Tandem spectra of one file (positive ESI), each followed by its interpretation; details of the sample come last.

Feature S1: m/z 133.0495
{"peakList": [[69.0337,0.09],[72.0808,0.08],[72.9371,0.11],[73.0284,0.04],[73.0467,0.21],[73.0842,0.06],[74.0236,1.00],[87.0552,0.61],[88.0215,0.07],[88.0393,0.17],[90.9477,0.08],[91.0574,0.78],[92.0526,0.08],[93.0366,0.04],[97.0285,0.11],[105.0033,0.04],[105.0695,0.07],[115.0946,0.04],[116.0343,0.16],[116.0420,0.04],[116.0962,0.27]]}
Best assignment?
Tentative composition C5H9O4+. Much of the strong signal is not assigned to this ion. Eluted at 2.3 min.

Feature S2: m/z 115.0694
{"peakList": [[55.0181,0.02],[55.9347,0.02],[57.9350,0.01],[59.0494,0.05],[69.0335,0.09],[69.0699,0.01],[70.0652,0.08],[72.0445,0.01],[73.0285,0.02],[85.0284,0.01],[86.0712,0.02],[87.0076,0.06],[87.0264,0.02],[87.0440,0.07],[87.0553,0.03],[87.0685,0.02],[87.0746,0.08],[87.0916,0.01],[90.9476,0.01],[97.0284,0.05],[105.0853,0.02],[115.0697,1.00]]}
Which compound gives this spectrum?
Composition C4H8N3O+; not identified further. What was isolated is the M+1 isotope of that ion. Eluted at 2.4 min.

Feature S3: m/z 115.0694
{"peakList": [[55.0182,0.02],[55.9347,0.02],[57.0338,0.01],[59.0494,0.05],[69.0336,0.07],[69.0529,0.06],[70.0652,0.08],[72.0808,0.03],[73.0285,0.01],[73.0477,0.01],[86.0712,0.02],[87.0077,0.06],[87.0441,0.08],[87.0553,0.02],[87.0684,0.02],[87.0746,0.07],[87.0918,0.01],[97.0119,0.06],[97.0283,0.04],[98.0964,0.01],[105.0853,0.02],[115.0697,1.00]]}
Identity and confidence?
Composition C4H8N3O+; not identified further. What was isolated is the M+1 isotope of that ion. Eluted at 2.6 min.

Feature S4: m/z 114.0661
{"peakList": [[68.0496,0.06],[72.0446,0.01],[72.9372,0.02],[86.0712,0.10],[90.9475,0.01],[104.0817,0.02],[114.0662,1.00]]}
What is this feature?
[M+H]+ of C4H7N3O; probably Creatinine, CN1CC(=O)NC1=N or a near isomer. (p = 0.71). Eluted at 2.6 min.
Peak formulas, by exact mass: 72.0446: C3H6NO+ (CH2N2 lost); 86.0712: C3H8N3+ (CO lost); 114.0662: precursor
Possible structures (probability): Creatinine, CN1CC(=O)NC1=N as [M+H]+ 0.35; Creatine, CN(CC(=O)O)C(=N)N as [M+H-H2O]+ 0.07; not listed 0.58

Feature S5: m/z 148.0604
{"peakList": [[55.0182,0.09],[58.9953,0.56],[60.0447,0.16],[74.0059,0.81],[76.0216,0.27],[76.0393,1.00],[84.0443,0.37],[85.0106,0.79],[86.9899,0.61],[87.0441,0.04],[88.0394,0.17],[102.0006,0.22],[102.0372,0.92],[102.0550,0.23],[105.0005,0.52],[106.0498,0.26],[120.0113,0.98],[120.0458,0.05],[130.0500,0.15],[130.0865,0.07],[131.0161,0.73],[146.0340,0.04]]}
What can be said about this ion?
[M+H]+ of C5H9NO4; best candidate, uncertain: glutamic acid, NC(CCC(=O)O)C(=O)O. Much of the strong signal is not assigned to this ion. Eluted at 2.7 min.

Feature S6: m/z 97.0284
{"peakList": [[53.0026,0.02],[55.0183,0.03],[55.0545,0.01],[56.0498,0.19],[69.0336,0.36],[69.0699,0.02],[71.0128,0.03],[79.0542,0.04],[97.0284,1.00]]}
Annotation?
Ion C5H5O2+, likely [M+H]+ of C5H4O2; structure open. (p = 0.83). Eluted at 2.8 min.
Peak formulas, by exact mass: 53.0026: C3HO+ (C2H4O lost); 55.0183: C3H3O+ (C2H2O lost); 69.0336: C4H5O+ (CO lost); 71.0128: C3H3O2+ (C2H2 lost); 97.0284: precursor
Possible structures for C5H4O2 [M+H]+ (probability): 4-Pyrone, O=c1ccocc1 0.27; 2,5-dioxabicyclo[4.1.0]hepta-1(6),3-diene, C1=COC2=C(C2)O1 0.05; not listed 0.68

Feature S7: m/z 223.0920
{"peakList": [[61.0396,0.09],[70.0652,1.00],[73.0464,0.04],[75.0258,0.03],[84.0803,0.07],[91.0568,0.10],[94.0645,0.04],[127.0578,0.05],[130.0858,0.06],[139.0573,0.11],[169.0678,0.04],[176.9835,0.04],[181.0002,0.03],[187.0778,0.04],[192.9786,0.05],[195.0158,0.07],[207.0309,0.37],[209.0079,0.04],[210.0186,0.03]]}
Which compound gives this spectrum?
Tentative composition C7H15N2O6+. This ion alone may not settle the call. (p = 0.71). Eluted at 2.4 min.
Peak formulas, by exact mass: 70.0652: C4H8N+; 84.0803: C5H10N+; 130.0858: C6H12NO2+ (CH3NO4 lost)

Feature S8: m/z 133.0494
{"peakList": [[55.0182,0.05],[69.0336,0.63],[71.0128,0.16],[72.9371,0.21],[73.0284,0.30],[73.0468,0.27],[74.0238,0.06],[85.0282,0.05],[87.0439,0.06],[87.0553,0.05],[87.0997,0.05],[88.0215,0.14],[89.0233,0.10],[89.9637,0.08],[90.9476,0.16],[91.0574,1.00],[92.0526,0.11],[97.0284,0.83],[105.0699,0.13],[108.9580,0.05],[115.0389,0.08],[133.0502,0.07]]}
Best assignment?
Composition C5H9O4+; not identified further. Eluted at 2.4 min.

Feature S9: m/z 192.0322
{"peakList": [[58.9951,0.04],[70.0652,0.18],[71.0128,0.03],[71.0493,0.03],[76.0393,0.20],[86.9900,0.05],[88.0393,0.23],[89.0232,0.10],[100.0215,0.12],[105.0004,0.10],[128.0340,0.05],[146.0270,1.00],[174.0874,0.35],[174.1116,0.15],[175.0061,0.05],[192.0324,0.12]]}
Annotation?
Ion C6H10NO4S+, likely [M+H]+ of C6H9NO4S; structure open. (p = 0.88). Eluted at 2.3 min.
Peak formulas, by exact mass: 58.9951: C2H3S+; 70.0652: C4H8N+; 76.0393: C2H6NO2+; 86.9900: C3H3OS+; 88.0393: C3H6NO2+; 89.0232: C3H5O3+; 100.0215: C4H6NS+ (C2H4O4 lost); 105.0004: C3H5O2S+ (C3H5NO2 lost); 128.0340: C5H6NO3+ (CH4OS lost); 146.0270: C5H8NO2S+ (CH2O2 lost); 175.0061: C6H7O4S+ (NH3 lost); 192.0324: precursor
Possible structures for C6H9NO4S [M+H]+ (probability): 2-methyl-1,3-thiazolidine-2,4-dicarboxylic acid, CC1(C(=O)O)NC(C(=O)O)CS1 0.19; 2-(carboxymethyl)-1,3-thiazolidine-4-carboxylic acid, O=C(O)CC1NC(C(=O)O)CS1 0.12; thiomorpholine-3,5-dicarboxylic acid, O=C(O)C1CSCC(C(=O)O)N1 0.05; not listed 0.64

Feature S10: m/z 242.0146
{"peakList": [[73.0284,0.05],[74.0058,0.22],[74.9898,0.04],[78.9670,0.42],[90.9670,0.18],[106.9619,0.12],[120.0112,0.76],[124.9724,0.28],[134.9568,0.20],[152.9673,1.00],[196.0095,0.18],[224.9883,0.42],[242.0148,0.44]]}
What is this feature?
Likely 3-Mercaptolactate-cysteine disulfide, NC(CSSCC(O)C(=O)O)C(=O)O (C6H11NO5S2, [M+H]+). (p = 0.75). Eluted at 2.5 min.
Peak formulas, by exact mass: 73.0284: C3H5O2+; 74.0058: C2H4NS+; 74.9898: C2H3OS+; 78.9670: CH3S2+; 90.9670: C2H3S2+; 106.9619: C2H3OS2+; 120.0112: C3H6NO2S+; 124.9724: C2H5O2S2+; 134.9568: C3H3O2S2+; 152.9673: C3H5O3S2+ (C3H7NO2 lost); 196.0095: C5H10NO3S2+ (CH2O2 lost); 224.9883: C6H9O5S2+ (NH3 lost); 242.0148: precursor
Possible structures for C6H11NO5S2 [M+H]+ (probability): 3-Mercaptolactate-cysteine disulfide, NC(CSSCC(O)C(=O)O)C(=O)O 0.75; not listed 0.25

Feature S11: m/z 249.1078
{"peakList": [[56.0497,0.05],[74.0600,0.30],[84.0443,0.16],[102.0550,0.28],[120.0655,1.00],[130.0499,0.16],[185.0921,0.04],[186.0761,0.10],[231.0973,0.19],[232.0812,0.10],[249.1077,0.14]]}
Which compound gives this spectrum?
Likely gamma-glutamylthreonine, CC(O)C(NC(=O)CCC(N)C(=O)O)C(=O)O (C9H16N2O6, [M+H]+). (p = 0.77). Eluted at 2.4 min.
Peak formulas, by exact mass: 56.0497: C3H6N+; 74.0600: C3H8NO+; 84.0443: C4H6NO+; 102.0550: C4H8NO2+ (*CCC(N)C(=O)O); 120.0655: C4H10NO3+ (*NC(C(=O)O)C(C)O); 130.0499: C5H8NO3+ (*C(=O)CCC(N)C(=O)O); 185.0921: C8H13N2O3+ (CH2O2 + H2O lost); 186.0761: C8H12NO4+ (CH5NO2 lost); 231.0973: C9H15N2O5+ (H2O lost); 232.0812: C9H14NO6+ (NH3 lost); 249.1077: precursor
Possible structures for C9H16N2O6 [M+H]+ (probability): gamma-glutamylthreonine, CC(O)C(NC(=O)CCC(N)C(=O)O)C(=O)O 0.77; not listed 0.23

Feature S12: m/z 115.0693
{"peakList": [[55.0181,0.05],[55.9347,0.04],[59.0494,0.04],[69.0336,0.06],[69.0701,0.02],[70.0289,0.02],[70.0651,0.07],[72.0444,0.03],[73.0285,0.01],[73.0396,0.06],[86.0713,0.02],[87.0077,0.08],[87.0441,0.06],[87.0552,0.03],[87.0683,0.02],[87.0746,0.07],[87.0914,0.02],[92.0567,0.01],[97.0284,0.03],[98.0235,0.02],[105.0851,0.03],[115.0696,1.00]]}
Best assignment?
Composition C4H8N3O+; not identified further. What was isolated is the M+1 isotope of that ion. Eluted at 2.7 min.

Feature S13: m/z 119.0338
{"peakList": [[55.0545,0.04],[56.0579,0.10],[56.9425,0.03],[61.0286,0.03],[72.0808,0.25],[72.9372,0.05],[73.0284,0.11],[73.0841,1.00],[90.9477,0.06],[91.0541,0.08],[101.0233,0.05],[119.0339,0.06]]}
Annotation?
Ion C4H7O4+, likely [M+H]+ of C4H6O4; structure open. Much of the strong signal is not assigned to this ion. Eluted at 2.6 min.

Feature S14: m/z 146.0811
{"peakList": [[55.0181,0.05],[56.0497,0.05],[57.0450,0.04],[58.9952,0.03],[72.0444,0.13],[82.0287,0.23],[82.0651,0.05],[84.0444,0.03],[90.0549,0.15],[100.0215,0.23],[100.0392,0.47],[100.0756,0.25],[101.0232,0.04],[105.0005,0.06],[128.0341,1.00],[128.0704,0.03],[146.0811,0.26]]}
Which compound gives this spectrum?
Ion C6H12NO3+, likely [M+H]+ of C6H11NO3; structure open. (p = 0.85). Eluted at 2.3 min.
Peak formulas, by exact mass: 55.0181: C3H3O+ (C3H9NO2 lost); 56.0497: C3H6N+ (C3H6O3 lost); 72.0444: C3H6NO+ (C3H6O2 lost); 82.0287: C4H4NO+ (C2H8O2 lost); 82.0651: C5H8N+ (CH2O2 + H2O lost); 90.0549: C3H8NO2+ (C3H4O lost); 100.0392: C4H6NO2+ (C2H6O lost); 100.0756: C5H10NO+ (CH2O2 lost); 146.0811: precursor

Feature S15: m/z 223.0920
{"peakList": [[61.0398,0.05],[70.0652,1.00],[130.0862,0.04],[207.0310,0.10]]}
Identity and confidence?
Tentative composition C7H15N2O6+. This ion alone may not settle the call. (p = 0.72). Eluted at 2.3 min.
Peak formulas, by exact mass: 70.0652: C4H8N+

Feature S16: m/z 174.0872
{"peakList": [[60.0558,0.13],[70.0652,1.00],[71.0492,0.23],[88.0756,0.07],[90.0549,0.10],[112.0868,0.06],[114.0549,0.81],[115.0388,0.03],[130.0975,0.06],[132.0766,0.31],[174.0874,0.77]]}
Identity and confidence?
[M+H]+ of C6H11N3O3; best candidate, uncertain: 2-oxoarginine, N=C(N)NCCCC(=O)C(=O)O. (p = 0.54). Eluted at 2.5 min.
Peak formulas, by exact mass: 70.0652: C4H8N+; 71.0492: C4H7O+; 88.0756: C4H10NO+ (C2H2N2O2 lost); 90.0549: C3H8NO2+ (C3H4N2O lost); 112.0868: C5H10N3+ (CH2O3 lost); 114.0549: C5H8NO2+ (CH4N2O lost); 130.0975: C5H12N3O+ (CO2 lost); 132.0766: C4H10N3O2+ (C2H2O lost); 174.0874: precursor
Possible structures for C6H11N3O3 [M+H]+ (probability): 2-oxoarginine, N=C(N)NCCCC(=O)C(=O)O 0.54; not listed 0.46

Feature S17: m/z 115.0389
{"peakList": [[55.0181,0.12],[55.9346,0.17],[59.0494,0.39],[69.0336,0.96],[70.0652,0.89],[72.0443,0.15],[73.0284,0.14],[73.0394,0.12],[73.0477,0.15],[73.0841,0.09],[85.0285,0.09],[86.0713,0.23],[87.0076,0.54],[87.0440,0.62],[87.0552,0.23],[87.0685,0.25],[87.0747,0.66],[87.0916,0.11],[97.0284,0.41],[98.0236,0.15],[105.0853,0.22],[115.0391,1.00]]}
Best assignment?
Neutral losses: H2O to 97.0284, CO to 87.0440, C2H4 to 87.0076, CH2O2 to 69.0336. By mass alone: 97.0284 C5H5O2+, 87.0440 C4H7O2+, 87.0076 C3H3O3+, 85.0285 C4H5O2+, 73.0394 C2H5N2O+, 73.0284 C3H5O2+, 69.0336 C4H5O+, 59.0494 C3H7O+, 55.0181 C3H3O+. Eluted at 2.4 min.

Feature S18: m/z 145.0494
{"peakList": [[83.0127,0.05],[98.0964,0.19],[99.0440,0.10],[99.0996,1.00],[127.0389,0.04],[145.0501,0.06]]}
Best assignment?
Composition C6H9O4+; not identified further. Eluted at 2.6 min.

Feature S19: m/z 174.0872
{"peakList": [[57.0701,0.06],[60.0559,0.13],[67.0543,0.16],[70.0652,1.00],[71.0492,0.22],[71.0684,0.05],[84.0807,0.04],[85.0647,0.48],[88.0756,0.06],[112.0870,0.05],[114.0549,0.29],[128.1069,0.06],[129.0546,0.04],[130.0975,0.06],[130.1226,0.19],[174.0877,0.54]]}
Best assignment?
Ion C6H12N3O3+, likely [M+H]+ of C6H11N3O3; structure open. (p = 0.87). Eluted at 2.3 min.
Peak formulas, by exact mass: 57.0701: C4H9+; 67.0543: C5H7+; 70.0652: C4H8N+; 71.0492: C4H7O+; 85.0647: C5H9O+ (CH3N3O2 lost); 88.0756: C4H10NO+ (C2H2N2O2 lost); 112.0870: C5H10N3+ (CH2O3 lost); 114.0549: C5H8NO2+ (CH4N2O lost); 130.0975: C5H12N3O+ (CO2 lost); 174.0877: precursor
Possible structures for C6H11N3O3 [M+H]+ (probability): 2-oxoarginine, N=C(N)NCCCC(=O)C(=O)O 0.38; 5-(hydrazinylmethylideneamino)-2-oxopentanoic acid, NN=CNCCCC(=O)C(=O)O 0.06; not listed 0.56

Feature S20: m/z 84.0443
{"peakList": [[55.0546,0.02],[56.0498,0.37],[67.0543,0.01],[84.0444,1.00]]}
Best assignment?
Ion C4H6NO+, likely [M+H]+ of C4H5NO; structure open. (p = 0.80). Eluted at 2.4 min.
Peak formulas, by exact mass: 56.0498: C3H6N+ (CO lost); 84.0444: precursor

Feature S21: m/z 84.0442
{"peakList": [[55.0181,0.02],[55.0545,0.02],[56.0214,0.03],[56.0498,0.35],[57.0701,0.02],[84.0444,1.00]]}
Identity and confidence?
Ion C4H6NO+, likely [M+H]+ of C4H5NO; structure open. (p = 0.79). Eluted at 2.3 min.
Peak formulas, by exact mass: 55.0181: C3H3O+ (CH3N lost); 56.0498: C3H6N+ (CO lost); 84.0444: precursor

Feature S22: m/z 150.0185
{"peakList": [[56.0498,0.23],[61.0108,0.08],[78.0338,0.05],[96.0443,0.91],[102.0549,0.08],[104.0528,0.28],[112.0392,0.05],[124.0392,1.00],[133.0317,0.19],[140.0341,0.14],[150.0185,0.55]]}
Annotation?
Composition C7H4NO3+; not identified further. Much of the strong signal is not assigned to this ion. Eluted at 2.7 min.

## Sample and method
Species: Homo sapiens
Preparation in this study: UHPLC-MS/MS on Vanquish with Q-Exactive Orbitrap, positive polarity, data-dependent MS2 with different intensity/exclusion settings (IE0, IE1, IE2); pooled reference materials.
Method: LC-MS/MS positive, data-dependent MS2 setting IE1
Material: urine
Treatment: nonsmokers
Study: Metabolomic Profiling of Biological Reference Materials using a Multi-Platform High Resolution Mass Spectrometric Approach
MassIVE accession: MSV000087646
